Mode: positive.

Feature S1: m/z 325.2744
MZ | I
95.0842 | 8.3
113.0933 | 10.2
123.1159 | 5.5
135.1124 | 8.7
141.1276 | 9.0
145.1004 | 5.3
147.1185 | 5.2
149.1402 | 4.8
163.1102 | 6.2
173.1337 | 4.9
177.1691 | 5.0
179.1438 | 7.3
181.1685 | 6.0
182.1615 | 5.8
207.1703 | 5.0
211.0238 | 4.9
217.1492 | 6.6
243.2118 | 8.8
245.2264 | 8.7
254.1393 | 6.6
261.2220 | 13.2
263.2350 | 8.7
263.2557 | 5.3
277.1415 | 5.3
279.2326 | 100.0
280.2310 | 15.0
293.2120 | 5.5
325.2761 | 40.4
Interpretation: Ion C20H37O3+, likely [M+H]+ of C20H36O3; structure open. RT 451 s.
Fragment ions: 123.1159: C9H15+; 141.1276: C9H17O+; 145.1004: C11H13+; 173.1337: C13H17+; 179.1438: C12H19O+; 243.2118: C18H27+; 245.2264: C18H29+; 261.2220: C18H29O+; 263.2350: C18H31O+; 279.2326: C18H31O2+; 325.2761: C20H37O3+ (precursor)

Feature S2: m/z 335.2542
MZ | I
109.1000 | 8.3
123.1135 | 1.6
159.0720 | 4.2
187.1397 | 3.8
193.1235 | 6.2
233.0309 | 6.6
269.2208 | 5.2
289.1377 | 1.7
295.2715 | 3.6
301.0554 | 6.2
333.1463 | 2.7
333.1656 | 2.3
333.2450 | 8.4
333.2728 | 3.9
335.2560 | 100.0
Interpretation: Best ion formula, uncertain: C19H36NaO3+. Another ion of the same compound would help confirm this. RT 453 s.

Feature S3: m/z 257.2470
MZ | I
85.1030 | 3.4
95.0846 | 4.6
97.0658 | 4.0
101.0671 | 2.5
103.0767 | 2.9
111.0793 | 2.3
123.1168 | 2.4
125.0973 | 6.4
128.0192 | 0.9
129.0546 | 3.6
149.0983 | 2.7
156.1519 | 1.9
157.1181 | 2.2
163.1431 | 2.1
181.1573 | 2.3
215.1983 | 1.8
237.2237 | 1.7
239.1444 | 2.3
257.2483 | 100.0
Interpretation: Ion C16H33O2+, likely [M+H]+ of C16H32O2; structure open. RT 453 s.

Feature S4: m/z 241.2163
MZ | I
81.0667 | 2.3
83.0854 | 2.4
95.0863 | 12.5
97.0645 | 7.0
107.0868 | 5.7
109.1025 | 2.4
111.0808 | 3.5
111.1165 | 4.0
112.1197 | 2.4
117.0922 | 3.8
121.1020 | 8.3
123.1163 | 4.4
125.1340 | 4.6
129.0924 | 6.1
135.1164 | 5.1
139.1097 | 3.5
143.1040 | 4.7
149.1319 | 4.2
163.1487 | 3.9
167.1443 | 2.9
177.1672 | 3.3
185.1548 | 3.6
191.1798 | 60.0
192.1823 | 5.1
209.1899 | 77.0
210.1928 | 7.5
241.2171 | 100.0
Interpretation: Tentatively the lipid FA 14:1 methyl ester (C15H28O2, [M+H]+). RT 455 s.
Fragment ions: 95.0863: C7H11+; 97.0645: C6H9O+; 107.0868: C8H11+; 111.0808: C7H11O+; 111.1165: C8H15+; 117.0922: C6H13O2+; 121.1020: C9H13+; 123.1163: C9H15+; 129.0924: C7H13O2+; 163.1487: C12H19+; 185.1548: C11H21O2+; 191.1798: C14H23+; 209.1899: C14H25O+; 241.2171: C15H29O2+ (precursor)

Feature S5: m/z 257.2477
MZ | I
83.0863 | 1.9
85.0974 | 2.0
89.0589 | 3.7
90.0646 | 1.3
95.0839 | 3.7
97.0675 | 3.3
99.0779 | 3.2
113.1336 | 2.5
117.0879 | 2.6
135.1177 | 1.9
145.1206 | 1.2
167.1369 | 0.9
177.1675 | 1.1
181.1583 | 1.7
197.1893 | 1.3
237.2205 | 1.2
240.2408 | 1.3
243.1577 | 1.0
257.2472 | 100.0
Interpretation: Ion C16H33O2+, likely [M+H]+ of C16H32O2; structure open. RT 456 s.

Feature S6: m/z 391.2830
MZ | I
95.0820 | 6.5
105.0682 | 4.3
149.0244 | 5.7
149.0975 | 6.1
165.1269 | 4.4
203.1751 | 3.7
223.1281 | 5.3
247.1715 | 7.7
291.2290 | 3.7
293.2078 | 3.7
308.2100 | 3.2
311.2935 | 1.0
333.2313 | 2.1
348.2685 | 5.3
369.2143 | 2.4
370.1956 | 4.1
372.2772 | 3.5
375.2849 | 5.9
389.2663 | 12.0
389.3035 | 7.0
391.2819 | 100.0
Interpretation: Best ion formula, uncertain: C24H39O4+. This scan alone may not settle the call. RT 457 s.

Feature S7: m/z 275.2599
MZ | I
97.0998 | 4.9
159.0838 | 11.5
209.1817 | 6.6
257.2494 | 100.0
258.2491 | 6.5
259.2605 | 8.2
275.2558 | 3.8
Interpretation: Best ion formula, uncertain: C16H35O3+. This scan alone may not settle the call. RT 458 s.
Fragment ions: 257.2494: C16H33O2+; 275.2558: C16H35O3+ (precursor)

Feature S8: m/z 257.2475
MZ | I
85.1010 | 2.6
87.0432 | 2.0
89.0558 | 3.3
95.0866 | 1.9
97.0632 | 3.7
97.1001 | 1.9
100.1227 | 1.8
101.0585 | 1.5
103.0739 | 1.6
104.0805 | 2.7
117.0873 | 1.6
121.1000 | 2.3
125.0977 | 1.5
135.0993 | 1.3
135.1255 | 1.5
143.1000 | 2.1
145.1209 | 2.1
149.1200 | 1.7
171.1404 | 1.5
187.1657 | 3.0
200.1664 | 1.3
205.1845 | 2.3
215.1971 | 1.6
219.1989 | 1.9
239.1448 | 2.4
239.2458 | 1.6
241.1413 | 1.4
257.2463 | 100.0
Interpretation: Best ion formula, uncertain: C16H33O2+. RT 462 s.

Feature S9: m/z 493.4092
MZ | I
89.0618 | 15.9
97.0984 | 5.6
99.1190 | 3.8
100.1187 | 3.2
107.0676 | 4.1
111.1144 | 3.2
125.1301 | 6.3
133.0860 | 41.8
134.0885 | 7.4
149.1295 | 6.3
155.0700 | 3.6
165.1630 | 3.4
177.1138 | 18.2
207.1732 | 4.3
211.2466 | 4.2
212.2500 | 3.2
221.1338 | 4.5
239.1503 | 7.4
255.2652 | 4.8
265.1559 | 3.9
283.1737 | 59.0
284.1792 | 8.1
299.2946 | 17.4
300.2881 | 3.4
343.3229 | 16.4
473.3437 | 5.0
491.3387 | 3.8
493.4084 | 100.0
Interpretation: Best ion formula, uncertain: C27H57O7+. This scan alone may not settle the call. RT 462 s.
Possible structures for C27H56O7 [M+H]+ (probability): CCCCCCCCCCCCCCCOCCOCCOCCOCCOCCOCCO 0.13; other 0.87
Fragment ions: 155.0700: C8H11O3+; 165.1630: C12H21+; 207.1732: C14H23O+; 239.1503: C10H23O6+; 283.1737: C12H27O7+; 299.2946: C19H39O2+; 343.3229: C21H43O3+; 493.4084: C27H57O7+ (precursor)

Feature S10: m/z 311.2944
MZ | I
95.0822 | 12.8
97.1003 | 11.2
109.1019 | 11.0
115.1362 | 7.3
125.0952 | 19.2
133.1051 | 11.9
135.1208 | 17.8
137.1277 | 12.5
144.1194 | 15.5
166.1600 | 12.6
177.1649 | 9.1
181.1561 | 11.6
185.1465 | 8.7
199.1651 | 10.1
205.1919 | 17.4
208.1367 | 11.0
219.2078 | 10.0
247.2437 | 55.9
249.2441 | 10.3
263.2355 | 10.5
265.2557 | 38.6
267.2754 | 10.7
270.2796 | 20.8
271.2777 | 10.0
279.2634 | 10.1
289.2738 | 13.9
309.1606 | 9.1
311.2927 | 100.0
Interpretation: Ion C20H39O2+, likely [M+H]+ of C20H38O2; structure open. Much of the strong signal is not assigned to this ion. RT 463 s.

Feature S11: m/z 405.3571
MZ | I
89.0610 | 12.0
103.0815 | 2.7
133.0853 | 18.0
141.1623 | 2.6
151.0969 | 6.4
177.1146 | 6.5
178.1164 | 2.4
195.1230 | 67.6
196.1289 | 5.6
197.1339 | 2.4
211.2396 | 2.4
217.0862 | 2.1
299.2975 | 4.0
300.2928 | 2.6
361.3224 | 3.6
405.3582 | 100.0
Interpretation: Ion C23H49O5+, likely [M+H]+ of C23H48O5; structure open. This scan alone may not settle the call. RT 464 s.
Possible structures for C23H48O5 [M+H]+ (probability): 2-[2-[2-(2-pentadecoxyethoxy)ethoxy]ethoxy]ethanol, CCCCCCCCCCCCCCCOCCOCCOCCOCCO 0.29; 2-[2-[2-(4-tridecoxybutoxy)ethoxy]ethoxy]ethanol, CCCCCCCCCCCCCOCCCCOCCOCCOCCO 0.03; other 0.68
Fragment ions: 151.0969: C6H15O4+; 195.1230: C8H19O5+; 405.3582: C23H49O5+ (precursor)

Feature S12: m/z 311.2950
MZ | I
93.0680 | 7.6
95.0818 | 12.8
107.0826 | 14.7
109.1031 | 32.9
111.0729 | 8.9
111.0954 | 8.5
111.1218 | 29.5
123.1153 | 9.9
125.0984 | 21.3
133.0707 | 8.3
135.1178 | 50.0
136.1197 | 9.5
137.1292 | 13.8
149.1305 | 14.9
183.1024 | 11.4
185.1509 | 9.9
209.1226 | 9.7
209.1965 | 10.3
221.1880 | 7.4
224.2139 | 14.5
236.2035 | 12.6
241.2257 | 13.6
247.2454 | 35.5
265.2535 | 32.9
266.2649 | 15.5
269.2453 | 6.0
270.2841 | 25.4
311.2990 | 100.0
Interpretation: Neutral losses: C2H6O to 265.2535. No confident formula. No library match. RT 464 s.

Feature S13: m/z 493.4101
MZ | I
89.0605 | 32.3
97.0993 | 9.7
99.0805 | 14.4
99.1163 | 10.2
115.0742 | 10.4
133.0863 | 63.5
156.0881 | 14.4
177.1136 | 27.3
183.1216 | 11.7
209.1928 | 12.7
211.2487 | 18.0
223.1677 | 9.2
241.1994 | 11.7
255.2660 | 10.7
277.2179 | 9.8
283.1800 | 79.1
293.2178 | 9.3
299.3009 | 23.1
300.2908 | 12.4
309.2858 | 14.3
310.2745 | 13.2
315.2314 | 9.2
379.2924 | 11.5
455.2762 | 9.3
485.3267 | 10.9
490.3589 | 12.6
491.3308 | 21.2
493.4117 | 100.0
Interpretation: Best ion formula, uncertain: C27H57O7+. This scan alone may not settle the call. RT 464 s.

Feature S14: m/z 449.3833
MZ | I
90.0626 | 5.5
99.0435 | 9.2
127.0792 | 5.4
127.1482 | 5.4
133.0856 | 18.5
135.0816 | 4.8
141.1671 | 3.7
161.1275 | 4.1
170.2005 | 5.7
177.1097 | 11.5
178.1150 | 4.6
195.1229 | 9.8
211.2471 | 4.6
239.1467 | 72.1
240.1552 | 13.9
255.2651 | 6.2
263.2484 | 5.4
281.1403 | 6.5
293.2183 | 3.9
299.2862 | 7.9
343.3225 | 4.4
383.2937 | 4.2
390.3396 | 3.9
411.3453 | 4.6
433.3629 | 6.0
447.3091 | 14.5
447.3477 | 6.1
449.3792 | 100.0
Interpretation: Fragments with one fitting formula: 135.0816 C9H11O+, 127.1482 C9H19+. No confident formula. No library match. RT 465 s.

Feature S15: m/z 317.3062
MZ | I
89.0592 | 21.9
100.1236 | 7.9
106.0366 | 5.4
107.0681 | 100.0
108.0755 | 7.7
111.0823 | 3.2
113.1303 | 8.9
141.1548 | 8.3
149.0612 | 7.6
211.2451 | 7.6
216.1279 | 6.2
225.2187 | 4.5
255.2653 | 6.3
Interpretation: Best ion formula, uncertain: C19H41O3+. This scan alone may not settle the call. Much of the strong signal is not assigned to this ion. RT 468 s.

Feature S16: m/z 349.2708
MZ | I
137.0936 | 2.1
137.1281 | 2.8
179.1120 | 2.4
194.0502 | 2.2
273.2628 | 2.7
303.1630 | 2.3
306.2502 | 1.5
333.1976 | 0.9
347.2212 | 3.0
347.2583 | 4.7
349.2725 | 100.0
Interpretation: Best ion formula, uncertain: C22H37O3+. This scan alone may not settle the call. RT 469 s.

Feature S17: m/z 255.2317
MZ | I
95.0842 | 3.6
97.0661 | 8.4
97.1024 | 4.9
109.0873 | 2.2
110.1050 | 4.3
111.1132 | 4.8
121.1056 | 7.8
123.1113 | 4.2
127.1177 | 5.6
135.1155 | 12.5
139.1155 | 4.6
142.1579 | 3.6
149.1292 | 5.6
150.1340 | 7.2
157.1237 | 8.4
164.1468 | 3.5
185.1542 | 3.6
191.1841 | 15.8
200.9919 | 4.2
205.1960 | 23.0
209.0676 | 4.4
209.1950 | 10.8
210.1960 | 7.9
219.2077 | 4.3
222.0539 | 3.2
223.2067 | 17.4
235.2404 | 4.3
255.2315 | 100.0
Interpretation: Tentatively the lipid FA 15:1 methyl ester (C16H30O2, [M+H]+). RT 469 s.

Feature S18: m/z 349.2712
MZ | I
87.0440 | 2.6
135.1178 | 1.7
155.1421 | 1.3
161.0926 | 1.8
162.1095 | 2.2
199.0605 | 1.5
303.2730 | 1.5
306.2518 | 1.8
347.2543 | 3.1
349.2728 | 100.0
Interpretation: Best ion formula, uncertain: C22H37O3+. This scan alone may not settle the call. RT 471 s.

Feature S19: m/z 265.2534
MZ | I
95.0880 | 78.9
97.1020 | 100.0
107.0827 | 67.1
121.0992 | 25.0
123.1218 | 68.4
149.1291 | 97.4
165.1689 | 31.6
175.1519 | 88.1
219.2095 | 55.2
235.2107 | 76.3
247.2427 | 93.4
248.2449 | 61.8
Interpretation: Neutral losses: H2O to 247.2427. Fragments with one fitting formula: 97.1020 C7H13+. No confident formula. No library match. RT 471 s.

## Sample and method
Organism or sample type: Homo sapiens
MS platform: maXis
Preparation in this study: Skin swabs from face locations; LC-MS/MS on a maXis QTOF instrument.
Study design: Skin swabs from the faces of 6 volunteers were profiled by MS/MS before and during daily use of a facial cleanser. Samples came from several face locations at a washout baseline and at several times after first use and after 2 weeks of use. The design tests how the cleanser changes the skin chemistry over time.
Material: facial skin swab
Time: day 14, 24 hours after use
Treatment: Colgate facial cleanser
Study: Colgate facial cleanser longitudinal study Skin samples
